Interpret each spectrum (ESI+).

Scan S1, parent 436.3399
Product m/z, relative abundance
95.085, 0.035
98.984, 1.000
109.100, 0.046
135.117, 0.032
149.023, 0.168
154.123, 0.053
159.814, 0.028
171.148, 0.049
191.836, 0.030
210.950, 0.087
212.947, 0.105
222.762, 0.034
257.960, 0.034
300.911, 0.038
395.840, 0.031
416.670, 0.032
Best ion formula, uncertain: C26H46NO4+. A better scan would help confirm this. Much of the strong signal is not assigned to this ion. Retention 3987 s.

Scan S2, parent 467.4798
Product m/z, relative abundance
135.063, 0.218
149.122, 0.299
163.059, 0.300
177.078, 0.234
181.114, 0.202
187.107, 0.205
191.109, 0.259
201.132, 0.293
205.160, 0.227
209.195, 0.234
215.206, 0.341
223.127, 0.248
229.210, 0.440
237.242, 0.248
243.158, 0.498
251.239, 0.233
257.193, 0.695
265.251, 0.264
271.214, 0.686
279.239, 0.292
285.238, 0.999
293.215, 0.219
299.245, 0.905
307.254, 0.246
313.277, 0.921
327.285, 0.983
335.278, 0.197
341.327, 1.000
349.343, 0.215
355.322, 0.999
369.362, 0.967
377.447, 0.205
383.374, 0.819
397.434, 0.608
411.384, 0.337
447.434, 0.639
Best ion formula, uncertain: C31H63O2+. A better scan would help confirm this. Much of the strong signal is not assigned to this ion. Retention 4010 s.

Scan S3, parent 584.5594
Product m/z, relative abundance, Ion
98.090, 0.015, 
111.116, 0.019, 
117.091, 0.141, C6H13O2+
152.125, 0.017, 
157.121, 0.050, C9H17O2+
170.134, 0.014, 
171.138, 1.000, C10H19O2+
181.058, 0.017, 
185.153, 0.060, C11H21O2+
204.139, 0.014, 
309.166, 0.013, 
312.157, 0.015, 
340.703, 0.015, 
397.404, 0.121, C26H53O2+ loss of C10H21NO2
437.432, 0.032, 
451.364, 0.014, 
451.450, 0.610, C30H59O2+ loss of C6H15NO2
462.440, 0.016, 
475.748, 0.016, 
490.549, 0.018, 
502.056, 0.014, 
518.848, 0.016, 
Tentatively FAHFA 36:0, CCCCCCCCCCCCCCCCCC(=O)OC(CCCCCCCCC)CCCCCCCC(=O)O or a related isomer (C36H70O4, [M+NH4]+). A better scan would help confirm this. (p = 0.66). Retention 4023 s.

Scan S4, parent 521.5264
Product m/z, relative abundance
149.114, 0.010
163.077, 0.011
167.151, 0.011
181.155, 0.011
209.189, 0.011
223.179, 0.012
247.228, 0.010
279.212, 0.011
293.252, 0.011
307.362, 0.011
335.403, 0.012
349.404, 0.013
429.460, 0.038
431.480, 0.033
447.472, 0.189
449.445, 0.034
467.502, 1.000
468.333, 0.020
Reads as inorganic or metal-containing ion. A better scan would help confirm this. (p = 0.78). Retention 4007 s.

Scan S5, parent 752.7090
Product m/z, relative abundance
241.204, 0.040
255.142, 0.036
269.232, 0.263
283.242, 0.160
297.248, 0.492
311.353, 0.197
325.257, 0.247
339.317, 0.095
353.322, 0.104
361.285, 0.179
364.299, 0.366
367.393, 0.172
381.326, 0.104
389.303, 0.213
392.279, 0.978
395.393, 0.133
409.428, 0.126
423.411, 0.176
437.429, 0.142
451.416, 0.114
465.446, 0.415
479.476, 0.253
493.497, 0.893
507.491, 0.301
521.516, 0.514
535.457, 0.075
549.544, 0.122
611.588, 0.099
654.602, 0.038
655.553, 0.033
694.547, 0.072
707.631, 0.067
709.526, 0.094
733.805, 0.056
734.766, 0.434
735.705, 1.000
Best ion formula, uncertain: C47H94NO5+. Retention 4044 s.

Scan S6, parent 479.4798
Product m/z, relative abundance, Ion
93.070, 0.033, C7H9+
95.085, 0.562, C7H11+
97.065, 0.047, C6H9O+
97.101, 0.420, C7H13+
101.060, 0.048, C5H9O2+
103.075, 0.087, C5H11O2+
107.085, 0.064, C8H11+
109.101, 0.428, C8H13+
111.081, 0.062, C7H11O+
111.117, 0.278, C8H15+
115.075, 0.048, C6H11O2+
121.101, 0.116, C9H13+
123.116, 0.243, C9H15+
125.096, 0.074, C8H13O+
125.132, 0.081, C9H17+
129.091, 0.031, C7H13O2+
135.116, 0.139, C10H15+
137.132, 0.109, C10H17+
139.111, 0.106, C9H15O+
149.132, 0.135, C11H17+
151.148, 0.059, C11H19+
153.127, 0.093, C10H17O+
163.147, 0.096, C12H19+
167.143, 0.063, C11H19O+
177.163, 0.064, C13H21+
181.157, 0.085, C12H21O+
195.173, 0.036, C13H23O+
201.183, 0.035, 
205.194, 0.044, C15H25+
209.188, 0.029, 
215.200, 0.038, C13H27O2+
219.211, 0.037, C16H27+
229.215, 0.038, C14H29O2+
257.246, 0.037, C16H33O2+
425.434, 0.756, C28H57O2+ loss of C4H6
479.481, 1.000, C32H63O2+ (precursor)
Best ion formula, uncertain: C32H63O2+. (p = 0.58). Retention 4041 s.

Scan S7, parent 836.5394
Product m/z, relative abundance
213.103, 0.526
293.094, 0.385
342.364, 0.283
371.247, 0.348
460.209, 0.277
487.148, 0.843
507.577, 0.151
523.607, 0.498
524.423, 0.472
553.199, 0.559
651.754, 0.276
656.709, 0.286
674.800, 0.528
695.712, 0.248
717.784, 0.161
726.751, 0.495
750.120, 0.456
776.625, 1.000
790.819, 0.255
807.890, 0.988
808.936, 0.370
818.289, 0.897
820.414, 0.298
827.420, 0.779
Ion formula C46H79NO10P+; adduct and structure open. A better scan would help confirm this. Retention 4039 s.

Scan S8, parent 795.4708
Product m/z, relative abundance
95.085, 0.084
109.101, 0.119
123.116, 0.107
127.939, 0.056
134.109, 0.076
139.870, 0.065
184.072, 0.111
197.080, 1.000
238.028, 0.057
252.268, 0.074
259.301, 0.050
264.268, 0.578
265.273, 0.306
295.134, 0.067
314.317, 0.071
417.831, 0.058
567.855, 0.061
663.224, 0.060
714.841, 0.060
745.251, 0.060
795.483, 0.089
Fragments with one fitting formula: 109.101 C8H13+, 95.085 C7H11+. Retention 3986 s.

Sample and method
Source: Mus musculus
Acquired on: LTQ Orbitrap Velos
Preparation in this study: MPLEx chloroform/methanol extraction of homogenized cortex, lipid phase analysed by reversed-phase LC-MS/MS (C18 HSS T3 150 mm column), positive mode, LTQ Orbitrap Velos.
This injection: time: 4 days; material: brain cortex; treatment: wild-type West Nile virus; strain: C57BL/6J; extract: MPLEx chloroform/methanol, lipid phase; method: LC-MS/MS lipidomics, positive mode, C18 150 mm
Data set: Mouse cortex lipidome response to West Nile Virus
